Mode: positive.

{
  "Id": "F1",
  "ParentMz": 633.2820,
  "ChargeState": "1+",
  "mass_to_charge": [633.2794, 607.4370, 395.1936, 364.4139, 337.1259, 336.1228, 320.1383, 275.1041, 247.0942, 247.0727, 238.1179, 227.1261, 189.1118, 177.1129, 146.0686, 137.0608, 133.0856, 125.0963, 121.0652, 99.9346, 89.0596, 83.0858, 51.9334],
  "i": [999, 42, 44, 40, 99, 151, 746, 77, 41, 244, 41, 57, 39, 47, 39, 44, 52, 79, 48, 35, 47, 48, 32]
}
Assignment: By mass alone: 133.0856 C6H13O3+, 125.0963 C8H13O+, 121.0652 C8H9O+, 89.0596 C4H9O2+, 83.0858 C6H11+. Eluted at 5.1 min.

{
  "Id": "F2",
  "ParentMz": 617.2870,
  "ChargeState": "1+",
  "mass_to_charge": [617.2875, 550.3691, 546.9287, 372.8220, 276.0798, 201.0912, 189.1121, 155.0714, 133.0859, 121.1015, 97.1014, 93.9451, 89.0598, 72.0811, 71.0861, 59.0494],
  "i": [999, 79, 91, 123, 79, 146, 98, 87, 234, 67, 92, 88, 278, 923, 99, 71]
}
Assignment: Ion formula C38H42NaO6+; adduct and structure open. Another ion of the same compound would help confirm this. Eluted at 5.1 min.

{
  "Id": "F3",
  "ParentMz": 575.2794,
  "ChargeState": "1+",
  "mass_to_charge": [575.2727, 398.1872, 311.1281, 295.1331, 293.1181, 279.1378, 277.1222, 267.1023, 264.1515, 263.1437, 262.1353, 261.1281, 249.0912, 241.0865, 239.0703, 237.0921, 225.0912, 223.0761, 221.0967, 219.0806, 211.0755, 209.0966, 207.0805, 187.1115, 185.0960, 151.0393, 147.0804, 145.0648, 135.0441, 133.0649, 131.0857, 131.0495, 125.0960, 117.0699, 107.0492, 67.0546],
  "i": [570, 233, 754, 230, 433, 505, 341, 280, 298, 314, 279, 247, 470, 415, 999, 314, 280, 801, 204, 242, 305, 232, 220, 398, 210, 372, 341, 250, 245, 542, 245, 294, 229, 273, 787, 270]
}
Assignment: Candidate ion formulas, none certain: C38H39O5+, score 0.85; C26H43N2O12+, score 0.09. Under C38H39O5+: fragment formulas: 311.1281 C19H19O4+, 295.1331 C19H19O3+, 293.1181 C19H17O3+, 279.1378 C19H19O2+, 277.1222 C19H17O2+, 267.1023 C17H15O3+, 263.1437 C19H19O+, 261.1281 C19H17O+, 249.0912 C17H13O2+, 241.0865 C15H13O3+, 239.0703 C15H11O3+, 237.0921 C16H13O2+, 225.0912 C15H13O2+, 223.0761 C15H11O2+, 221.0967 C16H13O+, 219.0806 C16H11O+, 211.0755 C14H11O2+, 209.0966 C15H13O+, 207.0805 C15H11O+, 187.1115 C13H15O+, 185.0960 C13H13O+, 151.0393 C8H7O3+, 147.0804 C10H11O+, 145.0648 C10H9O+, 135.0441 C8H7O2+, 133.0649 C9H9O+, 131.0857 C10H11+, 131.0495 C9H7O+, 125.0960 C8H13O+, 117.0699 C9H9+, 107.0492 C7H7O+, 67.0546 C5H7+. Eluted at 4.8 min.

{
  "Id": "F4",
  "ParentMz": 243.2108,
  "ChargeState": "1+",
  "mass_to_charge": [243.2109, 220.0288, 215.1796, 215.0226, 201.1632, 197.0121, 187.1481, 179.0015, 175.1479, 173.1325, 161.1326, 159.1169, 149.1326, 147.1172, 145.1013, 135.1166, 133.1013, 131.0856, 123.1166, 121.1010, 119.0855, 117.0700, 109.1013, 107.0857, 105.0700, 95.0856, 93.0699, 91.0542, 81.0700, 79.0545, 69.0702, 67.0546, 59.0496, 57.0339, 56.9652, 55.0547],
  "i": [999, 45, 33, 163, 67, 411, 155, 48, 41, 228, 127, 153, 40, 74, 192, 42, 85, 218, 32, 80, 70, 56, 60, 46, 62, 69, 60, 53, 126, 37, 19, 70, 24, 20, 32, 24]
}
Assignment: Tentative composition C18H27+. Eluted at 5.3 min.
Assigned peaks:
55.0547: C4H7+ loss of C14H20
67.0546: C5H7+ loss of C13H20
69.0702: C5H9+ loss of C13H18
79.0545: C6H7+ loss of C12H20
81.0700: C6H9+ loss of C12H18
91.0542: C7H7+ loss of C11H20
93.0699: C7H9+ loss of C11H18
95.0856: C7H11+ loss of C11H16
105.0700: C8H9+ loss of C10H18
107.0857: C8H11+ loss of C10H16
109.1013: C8H13+ loss of C10H14
117.0700: C9H9+ loss of C9H18
119.0855: C9H11+ loss of C9H16
121.1010: C9H13+ loss of C9H14
123.1166: C9H15+ loss of C9H12
131.0856: C10H11+ loss of C8H16
133.1013: C10H13+ loss of C8H14
135.1166: C10H15+ loss of C8H12
145.1013: C11H13+ loss of C7H14
147.1172: C11H15+ loss of C7H12
149.1326: C11H17+ loss of C7H10
159.1169: C12H15+ loss of C6H12
161.1326: C12H17+ loss of C6H10
173.1325: C13H17+ loss of C5H10
175.1479: C13H19+ loss of C5H8
187.1481: C14H19+ loss of C4H8
201.1632: C15H21+ loss of C3H6
215.1796: C16H23+ loss of C2H4
243.2109: C18H27+ precursor

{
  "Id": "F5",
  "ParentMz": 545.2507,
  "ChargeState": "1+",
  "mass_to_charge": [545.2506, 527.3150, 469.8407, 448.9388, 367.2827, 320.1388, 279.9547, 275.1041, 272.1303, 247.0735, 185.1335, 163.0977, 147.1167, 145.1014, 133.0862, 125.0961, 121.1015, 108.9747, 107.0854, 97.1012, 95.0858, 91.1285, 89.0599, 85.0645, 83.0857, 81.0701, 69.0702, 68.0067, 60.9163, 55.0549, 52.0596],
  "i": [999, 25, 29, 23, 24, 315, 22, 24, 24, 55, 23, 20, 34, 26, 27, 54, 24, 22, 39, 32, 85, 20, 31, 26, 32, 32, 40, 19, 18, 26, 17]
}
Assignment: By mass alone: 163.0977 C8H11N4+, 147.1167 C11H15+, 145.1014 C11H13+, 133.0862 C6H13O3+, 125.0961 C8H13O+, 121.1015 C9H13+, 107.0854 C8H11+, 97.1012 C7H13+, 95.0858 C7H11+, 89.0599 C4H9O2+, 85.0645 C5H9O+, 83.0857 C6H11+, 81.0701 C6H9+, 69.0702 C5H9+. Candidate ion formulas, none certain: C31H38NaO7+, score 0.32. Eluted at 4.7 min.

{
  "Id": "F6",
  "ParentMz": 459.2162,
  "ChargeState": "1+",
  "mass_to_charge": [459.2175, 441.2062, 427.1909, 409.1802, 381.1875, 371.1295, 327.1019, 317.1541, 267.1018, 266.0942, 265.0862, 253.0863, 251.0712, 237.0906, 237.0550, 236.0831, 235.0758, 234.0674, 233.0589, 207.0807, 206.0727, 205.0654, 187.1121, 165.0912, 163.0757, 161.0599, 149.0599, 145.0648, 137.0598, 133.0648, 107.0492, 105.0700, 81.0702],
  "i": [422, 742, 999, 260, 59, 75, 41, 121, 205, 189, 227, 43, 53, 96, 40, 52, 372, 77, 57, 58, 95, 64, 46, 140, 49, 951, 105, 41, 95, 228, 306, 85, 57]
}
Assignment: Neutral losses: H2O to 441.2062, CH4O to 427.1909. Candidate ion formulas, none certain: C29H31O5+, score 0.81; C21H35N2O7S+, score 0.15. Under C29H31O5+: peaks explained: 441.2062 C29H29O4+, 427.1909 C28H27O4+, 409.1802 C28H25O3+, 327.1019 C22H15O3+, 317.1541 C22H21O2+, 267.1018 C17H15O3+, 265.0862 C17H13O3+, 253.0863 C16H13O3+, 251.0712 C16H11O3+, 237.0906 C16H13O2+, 237.0550 C15H9O3+, 235.0758 C16H11O2+, 233.0589 C16H9O2+, 207.0807 C15H11O+, 205.0654 C15H9O+, 187.1121 C13H15O+, 165.0912 C10H13O2+, 163.0757 C10H11O2+, 161.0599 C10H9O2+, 149.0599 C9H9O2+, 145.0648 C10H9O+, 137.0598 C8H9O2+, 133.0648 C9H9O+, 107.0492 C7H7O+, 105.0700 C8H9+, 81.0702 C6H9+. Eluted at 4.9 min.

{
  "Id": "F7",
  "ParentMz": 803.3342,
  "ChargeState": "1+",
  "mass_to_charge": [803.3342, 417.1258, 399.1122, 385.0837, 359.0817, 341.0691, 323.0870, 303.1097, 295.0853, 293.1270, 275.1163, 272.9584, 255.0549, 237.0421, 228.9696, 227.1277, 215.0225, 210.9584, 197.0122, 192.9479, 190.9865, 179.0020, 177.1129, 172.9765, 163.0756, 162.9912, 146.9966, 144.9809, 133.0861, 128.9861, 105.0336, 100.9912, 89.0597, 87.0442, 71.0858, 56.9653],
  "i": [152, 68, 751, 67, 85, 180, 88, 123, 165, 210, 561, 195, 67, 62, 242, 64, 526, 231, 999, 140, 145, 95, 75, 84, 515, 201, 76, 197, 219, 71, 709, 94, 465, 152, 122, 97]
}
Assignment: By mass alone: 133.0861 C6H13O3+, 89.0597 C4H9O2+, 87.0442 C4H7O2+, 71.0858 C5H11+. Commonly read as 133.0861 (polyethylene glycol unit), 89.0597 (polyethylene glycol unit), though other structures fit. Eluted at 5.3 min.

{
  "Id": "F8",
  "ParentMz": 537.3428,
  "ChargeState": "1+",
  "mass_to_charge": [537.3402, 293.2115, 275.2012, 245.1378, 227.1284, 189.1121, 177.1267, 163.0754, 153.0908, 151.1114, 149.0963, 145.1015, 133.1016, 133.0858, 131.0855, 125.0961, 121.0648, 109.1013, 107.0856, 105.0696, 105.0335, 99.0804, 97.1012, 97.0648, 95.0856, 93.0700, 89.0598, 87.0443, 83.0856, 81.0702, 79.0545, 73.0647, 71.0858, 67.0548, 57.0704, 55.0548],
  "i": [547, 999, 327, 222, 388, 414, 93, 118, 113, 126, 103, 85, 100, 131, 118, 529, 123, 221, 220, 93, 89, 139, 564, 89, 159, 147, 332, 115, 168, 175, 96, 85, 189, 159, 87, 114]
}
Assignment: Candidate ion formulas, none certain: C30H49O8+, score 0.84. Under C30H49O8+: main product ions: 293.2115 C18H29O3+, 275.2012 C18H27O2+, 245.1378 C12H21O5+, 227.1284 C12H19O4+, 189.1121 C9H17O4+, 177.1267 C12H17O+, 163.0754 C10H11O2+, 153.0908 C9H13O2+, 151.1114 C10H15O+, 149.0963 C10H13O+, 145.1015 C11H13+, 133.1016 C10H13+, 131.0855 C10H11+, 125.0961 C8H13O+, 121.0648 C8H9O+, 109.1013 C8H13+, 107.0856 C8H11+, 105.0696 C8H9+, 105.0335 C7H5O+, 99.0804 C6H11O+, 97.1012 C7H13+, 97.0648 C6H9O+, 95.0856 C7H11+, 93.0700 C7H9+, 87.0443 C4H7O2+, 83.0856 C6H11+, 81.0702 C6H9+, 79.0545 C6H7+, 73.0647 C4H9O+, 71.0858 C5H11+, 67.0548 C5H7+, 57.0704 C4H9+, 55.0548 C4H7+. Eluted at 5.4 min.

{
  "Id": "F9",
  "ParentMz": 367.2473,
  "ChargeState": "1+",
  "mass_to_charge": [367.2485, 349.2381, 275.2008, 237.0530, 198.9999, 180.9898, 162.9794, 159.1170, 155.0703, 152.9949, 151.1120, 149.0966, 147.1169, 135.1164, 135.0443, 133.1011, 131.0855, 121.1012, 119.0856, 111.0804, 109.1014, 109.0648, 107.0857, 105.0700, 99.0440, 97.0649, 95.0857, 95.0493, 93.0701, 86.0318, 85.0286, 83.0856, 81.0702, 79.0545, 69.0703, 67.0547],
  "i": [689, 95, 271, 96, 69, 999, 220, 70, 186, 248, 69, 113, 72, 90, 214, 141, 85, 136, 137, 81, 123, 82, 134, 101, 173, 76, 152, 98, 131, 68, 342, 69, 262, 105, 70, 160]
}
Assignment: Likely formula C21H34O5 ([M+H]+, ion C21H35O5+). Eluted at 4.3 min.
Assigned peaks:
67.0547: C5H7+
69.0703: C5H9+
79.0545: C6H7+
81.0702: C6H9+
83.0856: C6H11+
85.0286: C4H5O2+
93.0701: C7H9+
95.0493: C6H7O+
95.0857: C7H11+
97.0649: C6H9O+
99.0440: C5H7O2+
105.0700: C8H9+
107.0857: C8H11+
109.0648: C7H9O+
109.1014: C8H13+
111.0804: C7H11O+
119.0856: C9H11+
121.1012: C9H13+
131.0855: C10H11+
133.1011: C10H13+
135.0443: C8H7O2+
135.1164: C10H15+
147.1169: C11H15+
149.0966: C10H13O+
151.1120: C10H15O+
155.0703: C8H11O3+
159.1170: C12H15+
275.2008: C18H27O2+ loss of C3H8O3
349.2381: C21H33O4+ loss of H2O
367.2485: C21H35O5+ precursor

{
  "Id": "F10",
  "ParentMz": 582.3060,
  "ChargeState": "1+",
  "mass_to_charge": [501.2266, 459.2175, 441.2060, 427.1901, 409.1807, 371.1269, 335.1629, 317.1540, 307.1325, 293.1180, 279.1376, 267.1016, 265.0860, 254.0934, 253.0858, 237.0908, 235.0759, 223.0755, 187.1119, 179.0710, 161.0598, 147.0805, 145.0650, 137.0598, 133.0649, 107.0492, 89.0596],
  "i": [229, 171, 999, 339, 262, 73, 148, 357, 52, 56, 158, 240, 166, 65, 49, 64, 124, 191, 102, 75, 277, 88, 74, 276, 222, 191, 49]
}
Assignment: Likely formula C33H40O8 ([M+NH4]+, ion C33H44NO8+). Eluted at 5.1 min.
Assigned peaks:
107.0492: C7H7O+
133.0649: C9H9O+
137.0598: C8H9O2+
145.0650: C10H9O+
147.0805: C10H11O+
161.0598: C10H9O2+
179.0710: C10H11O3+
187.1119: C13H15O+
223.0755: C15H11O2+
235.0759: C16H11O2+
237.0908: C16H13O2+
253.0858: C16H13O3+
265.0860: C17H13O3+
267.1016: C17H15O3+
279.1376: C19H19O2+
293.1180: C19H17O3+
307.1325: C20H19O3+
317.1540: C22H21O2+
501.2266: C31H33O6+ loss of C2H11NO2

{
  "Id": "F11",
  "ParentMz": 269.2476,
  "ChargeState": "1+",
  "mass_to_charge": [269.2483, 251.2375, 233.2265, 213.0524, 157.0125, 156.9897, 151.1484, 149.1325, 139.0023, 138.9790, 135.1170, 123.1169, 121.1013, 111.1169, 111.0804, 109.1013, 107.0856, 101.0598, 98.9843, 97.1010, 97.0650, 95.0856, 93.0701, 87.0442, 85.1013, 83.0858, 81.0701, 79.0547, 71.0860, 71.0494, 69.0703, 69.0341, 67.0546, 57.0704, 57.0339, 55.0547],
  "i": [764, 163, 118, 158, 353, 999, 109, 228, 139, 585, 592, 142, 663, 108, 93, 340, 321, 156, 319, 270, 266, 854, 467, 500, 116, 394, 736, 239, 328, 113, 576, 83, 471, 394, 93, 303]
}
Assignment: Ion formula C17H33O2+; adduct and structure open. Eluted at 5.3 min.
Assigned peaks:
55.0547: C4H7+
57.0339: C3H5O+
57.0704: C4H9+
67.0546: C5H7+
69.0341: C4H5O+
69.0703: C5H9+
71.0494: C4H7O+ loss of C13H26O
71.0860: C5H11+ loss of C12H22O2
79.0547: C6H7+ loss of C11H26O2
81.0701: C6H9+ loss of C11H24O2
83.0858: C6H11+ loss of C11H22O2
85.1013: C6H13+ loss of C11H20O2
87.0442: C4H7O2+ loss of C13H26
93.0701: C7H9+ loss of C10H24O2
95.0856: C7H11+ loss of C10H22O2
97.0650: C6H9O+ loss of C11H24O
97.1010: C7H13+ loss of C10H20O2
101.0598: C5H9O2+ loss of C12H24
107.0856: C8H11+ loss of C9H22O2
109.1013: C8H13+ loss of C9H20O2
111.0804: C7H11O+ loss of C10H22O
111.1169: C8H15+ loss of C9H18O2
121.1013: C9H13+ loss of C8H20O2
123.1169: C9H15+ loss of C8H18O2
135.1170: C10H15+ loss of C7H18O2
151.1484: C11H19+ loss of C6H14O2
233.2265: C17H29+ loss of 2 H2O
251.2375: C17H31O+ loss of H2O
269.2483: C17H33O2+ precursor

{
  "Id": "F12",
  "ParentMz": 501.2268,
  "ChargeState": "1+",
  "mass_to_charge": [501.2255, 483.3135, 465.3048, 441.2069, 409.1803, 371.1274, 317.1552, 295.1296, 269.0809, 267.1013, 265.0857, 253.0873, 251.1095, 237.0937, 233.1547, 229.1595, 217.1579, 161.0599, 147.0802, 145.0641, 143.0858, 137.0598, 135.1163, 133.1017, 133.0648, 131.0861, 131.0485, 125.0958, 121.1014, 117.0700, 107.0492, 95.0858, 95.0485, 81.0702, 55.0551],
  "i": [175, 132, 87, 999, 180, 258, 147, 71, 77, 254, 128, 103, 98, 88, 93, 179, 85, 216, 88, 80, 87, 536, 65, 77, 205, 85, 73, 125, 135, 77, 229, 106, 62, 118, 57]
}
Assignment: Likely formula C31H32O6 ([M+H]+, ion C31H33O6+). Eluted at 5.2 min.
Chance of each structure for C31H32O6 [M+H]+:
COc1cc(C2Oc3c(ccc4c3C3(CCCC3)Cc3cccc(OC)c3-4)C2COC(C)=O)ccc1O (in silico) 0.12
something else 0.88
Assigned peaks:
55.0551: C4H7+
81.0702: C6H9+
95.0485: C6H7O+
95.0858: C7H11+
107.0492: C7H7O+
117.0700: C9H9+
121.1014: C9H13+
125.0958: C8H13O+
131.0485: C9H7O+
131.0861: C10H11+
133.0648: C9H9O+
133.1017: C10H13+
135.1163: C10H15+
137.0598: C8H9O2+
143.0858: C11H11+
145.0641: C10H9O+
147.0802: C10H11O+
161.0599: C10H9O2+
217.1579: C15H21O+
229.1595: C16H21O+
233.1547: C15H21O2+
265.0857: C17H13O3+
267.1013: C17H15O3+
269.0809: C16H13O4+
371.1274: C24H19O4+ loss of C7H14O2
409.1803: C28H25O3+ loss of C3H8O3
441.2069: C29H29O4+ loss of C2H4O2
501.2255: C31H33O6+ precursor

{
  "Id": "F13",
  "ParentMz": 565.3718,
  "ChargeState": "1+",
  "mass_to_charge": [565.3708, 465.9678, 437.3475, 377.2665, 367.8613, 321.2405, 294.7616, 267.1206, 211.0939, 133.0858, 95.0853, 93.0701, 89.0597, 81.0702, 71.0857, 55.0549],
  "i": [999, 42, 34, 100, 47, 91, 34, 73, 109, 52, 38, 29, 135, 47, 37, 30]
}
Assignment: By mass alone: 133.0858 C6H13O3+, 95.0853 C7H11+, 93.0701 C7H9+, 89.0597 C4H9O2+, 81.0702 C6H9+, 71.0857 C5H11+. Commonly read as 133.0858 (polyethylene glycol unit), 89.0597 (polyethylene glycol unit), though other structures fit. Candidate ion formulas, none certain: C30H54NaO8+, score 0.45. Eluted at 6.2 min.

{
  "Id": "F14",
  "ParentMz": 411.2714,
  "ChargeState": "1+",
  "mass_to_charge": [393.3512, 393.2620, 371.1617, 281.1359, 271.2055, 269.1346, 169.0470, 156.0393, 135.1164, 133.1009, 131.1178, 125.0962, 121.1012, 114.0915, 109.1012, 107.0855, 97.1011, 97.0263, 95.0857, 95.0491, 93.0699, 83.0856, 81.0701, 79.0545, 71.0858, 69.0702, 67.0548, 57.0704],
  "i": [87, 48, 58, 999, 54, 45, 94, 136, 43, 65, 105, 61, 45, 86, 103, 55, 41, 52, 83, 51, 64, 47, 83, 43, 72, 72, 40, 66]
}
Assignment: Tentative composition C21H40NaO6+. Another ion of the same compound would help confirm this. Eluted at 5.3 min.
Assigned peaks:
57.0704: C4H9+
67.0548: C5H7+
69.0702: C5H9+
71.0858: C5H11+
79.0545: C6H7+
81.0701: C6H9+
83.0856: C6H11+
93.0699: C7H9+
95.0491: C6H7O+
95.0857: C7H11+
97.0263: C3H6NaO2+
97.1011: C7H13+
107.0855: C8H11+
109.1012: C8H13+
121.1012: C9H13+
125.0962: C8H13O+
133.1009: C10H13+
135.1164: C10H15+
169.0470: C6H10NaO4+
271.2055: C19H27O+ loss of C2H13NaO5
281.1359: C13H22NaO5+ loss of C8H18O
393.2620: C21H38NaO5+ loss of H2O

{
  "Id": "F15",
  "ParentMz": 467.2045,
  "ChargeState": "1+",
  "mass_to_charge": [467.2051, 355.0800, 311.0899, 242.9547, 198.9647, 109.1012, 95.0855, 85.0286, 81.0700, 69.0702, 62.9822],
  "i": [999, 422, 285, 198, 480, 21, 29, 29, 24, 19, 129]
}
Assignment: By mass alone: 95.0855 C7H11+, 85.0286 C4H5O2+. Eluted at 5.2 min.

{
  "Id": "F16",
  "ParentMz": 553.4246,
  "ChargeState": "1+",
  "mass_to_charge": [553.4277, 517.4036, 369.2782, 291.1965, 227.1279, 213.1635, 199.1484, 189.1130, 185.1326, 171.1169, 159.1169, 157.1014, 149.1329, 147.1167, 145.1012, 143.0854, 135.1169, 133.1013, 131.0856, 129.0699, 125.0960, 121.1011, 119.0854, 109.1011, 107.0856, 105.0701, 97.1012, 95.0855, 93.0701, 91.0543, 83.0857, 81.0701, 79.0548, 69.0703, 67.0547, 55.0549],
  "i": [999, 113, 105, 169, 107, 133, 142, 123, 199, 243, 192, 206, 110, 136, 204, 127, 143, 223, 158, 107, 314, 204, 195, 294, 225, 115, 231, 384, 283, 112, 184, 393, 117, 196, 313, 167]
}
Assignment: Tentative composition C36H57O4+. Eluted at 5.1 min.
Assigned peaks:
55.0549: C4H7+
67.0547: C5H7+
69.0703: C5H9+
79.0548: C6H7+
81.0701: C6H9+
83.0857: C6H11+
91.0543: C7H7+
93.0701: C7H9+
95.0855: C7H11+
97.1012: C7H13+
105.0701: C8H9+
107.0856: C8H11+
109.1011: C8H13+
119.0854: C9H11+
121.1011: C9H13+
125.0960: C8H13O+
129.0699: C10H9+
131.0856: C10H11+
133.1013: C10H13+
135.1169: C10H15+
143.0854: C11H11+
145.1012: C11H13+
147.1167: C11H15+
149.1329: C11H17+
157.1014: C12H13+
159.1169: C12H15+
171.1169: C13H15+
185.1326: C14H17+
189.1130: C9H17O4+
199.1484: C15H19+
213.1635: C16H21+
227.1279: C12H19O4+
291.1965: C18H27O3+
369.2782: C25H37O2+ loss of C11H20O2
517.4036: C36H53O2+ loss of 2 H2O
553.4277: C36H57O4+ precursor

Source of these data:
Species: Homo sapiens
Instrument: Q Exactive
Extract: ethanol-water (9:1)
Method: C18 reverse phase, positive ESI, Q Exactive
Treatment: bacteriophage therapy with antibiotics
Clinical group: Staphylococcus aureus device infection
Time: day 2
Material: feces swab
Project: Bacteriophage
